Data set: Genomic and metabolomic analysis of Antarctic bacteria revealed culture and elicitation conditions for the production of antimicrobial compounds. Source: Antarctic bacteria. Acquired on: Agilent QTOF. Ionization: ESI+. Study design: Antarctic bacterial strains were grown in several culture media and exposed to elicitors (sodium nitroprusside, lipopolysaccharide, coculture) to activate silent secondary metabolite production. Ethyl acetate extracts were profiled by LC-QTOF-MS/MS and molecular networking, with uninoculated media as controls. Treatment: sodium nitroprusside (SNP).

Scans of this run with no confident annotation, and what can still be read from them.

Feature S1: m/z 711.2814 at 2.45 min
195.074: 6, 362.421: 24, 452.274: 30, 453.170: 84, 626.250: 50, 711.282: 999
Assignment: C32H48NaO16+; most likely C32H48O16 as [M+Na]+. No structure assigned. This scan alone may not settle the call.
Structure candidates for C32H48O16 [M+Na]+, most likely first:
0.41 CC1CC(=O)OC(C)CC(=O)OC(C)CC(=O)OC(C)CC(=O)OC(C)CC(=O)OC(C)CC(=O)OC(C)CC(=O)OC(C)CC(=O)O1
0.07 CCC1OC(=O)C(CC)OC(=O)C(CC)OC(=O)C(CC)OC(=O)C(CC)OC(=O)C(CC)OC(=O)C(CC)OC(=O)C(CC)OC1=O
0.52 not listed

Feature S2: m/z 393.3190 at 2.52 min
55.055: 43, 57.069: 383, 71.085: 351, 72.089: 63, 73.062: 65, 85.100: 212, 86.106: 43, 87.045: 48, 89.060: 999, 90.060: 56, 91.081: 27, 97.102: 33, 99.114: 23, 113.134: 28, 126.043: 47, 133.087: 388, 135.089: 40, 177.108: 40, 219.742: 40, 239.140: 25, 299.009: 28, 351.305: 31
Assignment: [M+H]+ of C21H44O6; a weak lead is 2-[2-[2-[2-(2-undecoxyethoxy)ethoxy]ethoxy]ethoxy]ethanol, CCCCCCCCCCCOCCOCCOCCOCCOCCO or something close to it.
Structure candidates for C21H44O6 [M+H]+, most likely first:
0.69 2-[2-[2-[2-(2-undecoxyethoxy)ethoxy]ethoxy]ethoxy]ethanol, CCCCCCCCCCCOCCOCCOCCOCCOCCO
0.31 not listed

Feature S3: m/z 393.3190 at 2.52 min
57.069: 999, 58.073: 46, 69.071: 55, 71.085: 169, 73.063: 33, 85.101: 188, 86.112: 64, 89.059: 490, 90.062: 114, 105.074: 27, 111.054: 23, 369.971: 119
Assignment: [M+H]+ of C21H44O6; a weak lead is 2-[2-[2-[2-(2-undecoxyethoxy)ethoxy]ethoxy]ethoxy]ethanol, CCCCCCCCCCCOCCOCCOCCOCCOCCO or something close to it.
Structure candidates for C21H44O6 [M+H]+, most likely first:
0.54 2-[2-[2-[2-(2-undecoxyethoxy)ethoxy]ethoxy]ethoxy]ethanol, CCCCCCCCCCCOCCOCCOCCOCCOCCO
0.05 CCCCCCCCCCOCCOCCOCCOCCOCCOC
0.04 CCCCCCC(C)CCCOCCOCCOCCOCCOCCO
0.37 not listed

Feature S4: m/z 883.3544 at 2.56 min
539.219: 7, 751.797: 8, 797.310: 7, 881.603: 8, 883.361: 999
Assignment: Ion formula probably C40H60NaO20+. This scan alone may not settle the call.

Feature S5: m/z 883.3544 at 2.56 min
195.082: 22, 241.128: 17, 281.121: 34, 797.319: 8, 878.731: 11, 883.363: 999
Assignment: C40H60NaO20+; most likely C40H60O20 as [M+Na]+. No structure assigned. This scan alone may not settle the call.
Structure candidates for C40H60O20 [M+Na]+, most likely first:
0.13 CC1CC(=O)OC(C)CC(=O)OC(C)CC(=O)OC(C)CC(=O)OC(C)CC(=O)OC(C)CC(=O)OC(C)CC(=O)OC(C)CC(=O)OC(C)CC(=O)OC(C)CC(=O)O1 (in silico)
0.87 not listed

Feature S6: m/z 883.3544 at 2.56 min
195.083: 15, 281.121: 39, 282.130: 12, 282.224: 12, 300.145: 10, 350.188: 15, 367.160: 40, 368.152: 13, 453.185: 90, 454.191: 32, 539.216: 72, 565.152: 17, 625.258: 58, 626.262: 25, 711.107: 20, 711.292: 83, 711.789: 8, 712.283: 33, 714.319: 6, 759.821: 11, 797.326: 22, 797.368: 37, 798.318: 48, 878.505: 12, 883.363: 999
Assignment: Ion formula probably C40H60NaO20+.

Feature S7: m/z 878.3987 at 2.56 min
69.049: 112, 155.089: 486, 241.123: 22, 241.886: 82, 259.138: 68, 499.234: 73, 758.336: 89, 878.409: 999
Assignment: Ion formula probably C40H64NO20+. This scan alone may not settle the call.

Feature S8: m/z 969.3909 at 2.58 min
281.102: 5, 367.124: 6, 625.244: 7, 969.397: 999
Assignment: C44H66NaO22+; most likely C44H66O22 as [M+Na]+. No structure assigned. This scan alone may not settle the call.
Structure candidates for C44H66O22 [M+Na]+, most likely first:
0.13 CC1CC(=O)OC(C)CC(=O)OC(C)CC(=O)OC(C)CC(=O)OC(C)CC(=O)OC(C)CC(=O)OC(C)CC(=O)OC(C)CC(=O)OC(C)CC(=O)OC(C)CC(=O)OC(C)CC(=O)O1 (in silico)
0.87 not listed

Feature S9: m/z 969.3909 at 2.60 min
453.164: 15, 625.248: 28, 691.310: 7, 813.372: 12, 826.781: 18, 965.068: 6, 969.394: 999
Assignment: C44H66NaO22+; most likely C44H66O22 as [M+Na]+. No structure assigned. This scan alone may not settle the call.
Structure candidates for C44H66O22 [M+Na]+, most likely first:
0.13 CC1CC(=O)OC(C)CC(=O)OC(C)CC(=O)OC(C)CC(=O)OC(C)CC(=O)OC(C)CC(=O)OC(C)CC(=O)OC(C)CC(=O)OC(C)CC(=O)OC(C)CC(=O)OC(C)CC(=O)O1 (in silico)
0.87 not listed

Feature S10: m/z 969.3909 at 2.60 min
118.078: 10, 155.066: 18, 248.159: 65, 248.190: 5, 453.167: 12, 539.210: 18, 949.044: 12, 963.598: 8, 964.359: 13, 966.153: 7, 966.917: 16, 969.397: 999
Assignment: C44H66NaO22+; most likely C44H66O22 as [M+Na]+. No structure assigned. This scan alone may not settle the call.
Structure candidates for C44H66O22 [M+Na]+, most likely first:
0.13 CC1CC(=O)OC(C)CC(=O)OC(C)CC(=O)OC(C)CC(=O)OC(C)CC(=O)OC(C)CC(=O)OC(C)CC(=O)OC(C)CC(=O)OC(C)CC(=O)OC(C)CC(=O)OC(C)CC(=O)O1 (in silico)
0.87 not listed

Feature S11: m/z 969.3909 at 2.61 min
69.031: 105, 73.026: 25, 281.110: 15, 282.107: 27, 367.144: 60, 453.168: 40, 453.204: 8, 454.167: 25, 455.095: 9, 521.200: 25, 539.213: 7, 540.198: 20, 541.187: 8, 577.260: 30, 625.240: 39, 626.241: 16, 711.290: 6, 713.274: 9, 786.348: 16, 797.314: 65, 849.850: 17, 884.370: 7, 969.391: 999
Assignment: C44H66NaO22+; most likely C44H66O22 as [M+Na]+. No structure assigned. This scan alone may not settle the call.
Structure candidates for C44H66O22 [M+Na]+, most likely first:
0.13 CC1CC(=O)OC(C)CC(=O)OC(C)CC(=O)OC(C)CC(=O)OC(C)CC(=O)OC(C)CC(=O)OC(C)CC(=O)OC(C)CC(=O)OC(C)CC(=O)OC(C)CC(=O)OC(C)CC(=O)O1 (in silico)
0.87 not listed

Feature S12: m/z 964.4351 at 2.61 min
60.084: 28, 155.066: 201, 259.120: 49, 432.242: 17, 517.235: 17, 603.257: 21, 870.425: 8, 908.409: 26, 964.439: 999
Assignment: Ion formula probably C44H70NO22+. Another ion of the same compound would help confirm this.

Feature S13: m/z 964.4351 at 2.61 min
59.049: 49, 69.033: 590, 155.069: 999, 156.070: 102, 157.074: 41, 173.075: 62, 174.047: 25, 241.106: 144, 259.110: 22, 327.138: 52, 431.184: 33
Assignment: C44H70NO22+; most likely C44H66O22 as [M+NH4]+. No structure assigned. Another ion of the same compound would help confirm this.

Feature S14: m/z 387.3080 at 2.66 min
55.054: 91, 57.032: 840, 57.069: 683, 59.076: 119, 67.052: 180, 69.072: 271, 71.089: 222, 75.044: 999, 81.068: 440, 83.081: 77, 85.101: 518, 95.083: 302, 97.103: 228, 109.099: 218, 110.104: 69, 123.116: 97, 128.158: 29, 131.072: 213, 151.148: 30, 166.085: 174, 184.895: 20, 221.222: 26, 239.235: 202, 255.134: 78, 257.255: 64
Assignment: C22H43O5+; most likely C22H42O5 as [M+H]+. No structure assigned. This scan alone may not settle the call.

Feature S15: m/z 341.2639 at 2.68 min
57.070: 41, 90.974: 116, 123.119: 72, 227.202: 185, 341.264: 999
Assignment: The ion is C18H38NaO4+. Another ion of the same compound would help confirm this.

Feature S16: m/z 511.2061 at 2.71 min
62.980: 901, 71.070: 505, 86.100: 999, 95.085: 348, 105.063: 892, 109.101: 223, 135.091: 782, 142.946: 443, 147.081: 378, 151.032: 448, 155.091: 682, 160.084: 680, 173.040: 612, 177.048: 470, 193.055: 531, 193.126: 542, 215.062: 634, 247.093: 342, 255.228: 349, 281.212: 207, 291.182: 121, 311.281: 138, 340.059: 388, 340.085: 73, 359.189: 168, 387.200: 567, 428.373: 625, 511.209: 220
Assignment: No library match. Formula: undetermined. Fragments with one fitting formula: 109.101 C8H13+, 95.085 C7H11+.
